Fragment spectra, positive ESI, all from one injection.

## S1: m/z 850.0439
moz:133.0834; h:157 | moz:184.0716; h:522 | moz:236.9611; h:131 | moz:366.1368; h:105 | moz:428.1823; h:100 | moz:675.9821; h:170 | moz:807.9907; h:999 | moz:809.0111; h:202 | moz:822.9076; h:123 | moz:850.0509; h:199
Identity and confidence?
Mass differences fit C3H6 to 807.9907. Elutes at 608 s.

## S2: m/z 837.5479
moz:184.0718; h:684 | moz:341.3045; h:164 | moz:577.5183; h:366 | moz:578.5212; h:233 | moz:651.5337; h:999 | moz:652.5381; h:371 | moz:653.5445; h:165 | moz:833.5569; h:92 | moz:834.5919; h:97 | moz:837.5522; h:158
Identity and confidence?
Likely the lipid PS 40:6 (C46H78NO10P, [M+H]+). The selected precursor is its M+1 isotope peak. Elutes at 606 s.

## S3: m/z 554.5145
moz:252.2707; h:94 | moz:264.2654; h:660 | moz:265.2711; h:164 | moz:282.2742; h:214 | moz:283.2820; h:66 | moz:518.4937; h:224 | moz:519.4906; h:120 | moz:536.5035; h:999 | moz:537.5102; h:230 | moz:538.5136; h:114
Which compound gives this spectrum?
Mass differences fit H2O to 536.5035, 2 H2O to 518.4937. Elutes at 723 s.

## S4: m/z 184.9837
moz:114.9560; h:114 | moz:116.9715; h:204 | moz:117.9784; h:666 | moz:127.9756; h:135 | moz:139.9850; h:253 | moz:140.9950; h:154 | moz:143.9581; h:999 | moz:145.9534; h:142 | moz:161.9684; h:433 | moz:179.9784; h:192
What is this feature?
Reads as inorganic or metal-containing ion. Elutes at 801 s.

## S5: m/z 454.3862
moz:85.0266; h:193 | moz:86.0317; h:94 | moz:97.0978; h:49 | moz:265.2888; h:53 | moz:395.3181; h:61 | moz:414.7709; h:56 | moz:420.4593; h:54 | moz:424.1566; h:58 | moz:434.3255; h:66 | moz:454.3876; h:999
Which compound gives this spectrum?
Composition C27H52NO4+; not identified further. A better scan would help confirm this. Elutes at 584 s.

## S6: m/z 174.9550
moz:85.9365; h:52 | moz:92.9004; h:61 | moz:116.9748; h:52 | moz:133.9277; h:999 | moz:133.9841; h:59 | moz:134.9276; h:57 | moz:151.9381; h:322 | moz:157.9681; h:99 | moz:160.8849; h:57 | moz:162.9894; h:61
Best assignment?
Reads as inorganic or metal-containing ion. A better scan would help confirm this. Elutes at 801 s.

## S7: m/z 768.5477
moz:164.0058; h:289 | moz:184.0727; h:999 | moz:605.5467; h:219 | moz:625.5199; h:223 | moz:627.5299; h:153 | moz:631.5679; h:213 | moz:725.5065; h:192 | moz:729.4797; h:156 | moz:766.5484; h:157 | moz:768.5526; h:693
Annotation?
Ion formula probably C43H79NO8P+. Likely class: Glycerophospholipids. A better scan would help confirm this. Elutes at 721 s.
Peak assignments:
- m/z 725.5065 C41H74O8P+ loss of C2H5N
- m/z 631.5679 C41H75O4+ loss of C2H4NO4P
- m/z 627.5299 C41H71O4+ loss of C2H8NO4P
- m/z 625.5199 C41H69O4+ loss of C2H10NO4P
- m/z 605.5467 C39H73O4+ loss of C4H6NO4P
- m/z 184.0727 C5H15NO4P+

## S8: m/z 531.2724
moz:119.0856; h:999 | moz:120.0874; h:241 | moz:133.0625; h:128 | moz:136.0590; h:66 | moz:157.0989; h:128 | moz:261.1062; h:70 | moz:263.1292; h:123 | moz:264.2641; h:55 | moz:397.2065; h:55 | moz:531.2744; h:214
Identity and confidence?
Ion formula probably C33H39O6+. Another ion of the same compound would help confirm this. Elutes at 637 s.
Peak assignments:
- m/z 531.2744 C33H39O6+ precursor
- m/z 119.0856 C9H11+

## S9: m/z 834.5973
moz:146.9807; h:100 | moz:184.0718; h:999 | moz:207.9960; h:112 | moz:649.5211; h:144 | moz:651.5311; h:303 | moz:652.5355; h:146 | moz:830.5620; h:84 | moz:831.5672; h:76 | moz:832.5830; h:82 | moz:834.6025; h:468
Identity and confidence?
Likely the lipid PC 40:6 (C48H84NO8P, [M+H]+). Elutes at 760 s.
Peak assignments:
- m/z 834.6025 C48H85NO8P+ precursor
- m/z 184.0718 C5H15NO4P+

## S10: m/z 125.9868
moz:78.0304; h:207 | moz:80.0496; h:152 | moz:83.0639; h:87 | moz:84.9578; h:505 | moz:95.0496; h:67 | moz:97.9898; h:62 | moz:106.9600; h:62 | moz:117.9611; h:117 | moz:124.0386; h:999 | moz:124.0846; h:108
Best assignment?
Unassigned. Elutes at 902 s.

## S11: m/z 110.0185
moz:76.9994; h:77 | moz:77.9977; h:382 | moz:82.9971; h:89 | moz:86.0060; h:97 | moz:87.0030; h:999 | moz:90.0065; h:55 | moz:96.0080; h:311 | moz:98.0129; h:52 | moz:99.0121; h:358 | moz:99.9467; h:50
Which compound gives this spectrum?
Probably not a sample metabolite as such: magnesium adduct ion, MgC2H7O2Na+. Elutes at 810 s.

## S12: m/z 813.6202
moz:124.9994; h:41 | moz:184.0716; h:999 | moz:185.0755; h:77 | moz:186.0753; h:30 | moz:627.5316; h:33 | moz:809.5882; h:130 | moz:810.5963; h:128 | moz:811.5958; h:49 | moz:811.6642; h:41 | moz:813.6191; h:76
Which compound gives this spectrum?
Lipid PC 38:3 (C46H86NO8P, [M+H]+); chains and positions are not fixed. The selected precursor is its M+1 isotope peak. Elutes at 728 s.

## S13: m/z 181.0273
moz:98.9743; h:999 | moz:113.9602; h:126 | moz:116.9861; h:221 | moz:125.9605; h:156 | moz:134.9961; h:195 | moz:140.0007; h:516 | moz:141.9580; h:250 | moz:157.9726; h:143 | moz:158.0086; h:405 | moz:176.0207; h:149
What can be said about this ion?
Reads as inorganic or metal-containing ion. A better scan would help confirm this. Elutes at 896 s.

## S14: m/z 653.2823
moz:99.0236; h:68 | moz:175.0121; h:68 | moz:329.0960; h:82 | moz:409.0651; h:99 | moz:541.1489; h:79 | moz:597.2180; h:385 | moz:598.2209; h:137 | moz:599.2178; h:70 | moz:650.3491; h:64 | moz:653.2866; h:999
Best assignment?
Mass differences fit C4H8 to 597.2180. Elutes at 692 s.

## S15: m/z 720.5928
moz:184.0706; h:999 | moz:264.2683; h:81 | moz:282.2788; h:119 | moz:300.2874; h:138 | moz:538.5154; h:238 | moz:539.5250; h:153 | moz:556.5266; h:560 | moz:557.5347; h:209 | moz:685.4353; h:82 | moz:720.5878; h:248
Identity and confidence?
Ion formula probably C40H83NO7P+. A better scan would help confirm this. Elutes at 744 s.
Peak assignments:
- m/z 720.5878 C40H83NO7P+ precursor
- m/z 556.5266 C34H70NO4+ loss of C6H13O3P
- m/z 538.5154 C34H68NO3+ loss of C6H15O4P
- m/z 300.2874 C18H38NO2+
- m/z 282.2788 C18H36NO+
- m/z 264.2683 C18H34N+

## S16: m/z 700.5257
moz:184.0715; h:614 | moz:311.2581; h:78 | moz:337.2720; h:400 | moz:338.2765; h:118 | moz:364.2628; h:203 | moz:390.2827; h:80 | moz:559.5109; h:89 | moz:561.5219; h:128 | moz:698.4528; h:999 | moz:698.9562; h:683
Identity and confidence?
Composition C39H75NO7P+; not identified further. Elutes at 735 s.

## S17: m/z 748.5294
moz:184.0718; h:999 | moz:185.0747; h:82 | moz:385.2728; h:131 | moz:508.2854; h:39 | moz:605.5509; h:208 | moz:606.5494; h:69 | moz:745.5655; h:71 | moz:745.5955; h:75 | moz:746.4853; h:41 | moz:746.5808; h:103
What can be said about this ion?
Ion formula probably C43H75NO7P+. Likely class: Glycerophospholipids. Elutes at 681 s.
Peak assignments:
- m/z 184.0718 C5H15NO4P+

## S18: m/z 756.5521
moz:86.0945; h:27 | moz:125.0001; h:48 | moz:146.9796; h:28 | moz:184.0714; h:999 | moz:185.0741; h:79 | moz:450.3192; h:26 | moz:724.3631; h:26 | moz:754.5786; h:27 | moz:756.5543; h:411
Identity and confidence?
Likely formula C42H78NO8P ([M+H]+, ion C42H79NO8P+). Likely class: Glycerophospholipids. Elutes at 565 s.
Peak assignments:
- m/z 756.5543 C42H79NO8P+ precursor
- m/z 184.0714 C5H15NO4P+
- m/z 125.0001 C2H6O4P+

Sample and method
Organism: Mus musculus
Mass spectrometer: maXis
Health: autism spectrum disorder model
Data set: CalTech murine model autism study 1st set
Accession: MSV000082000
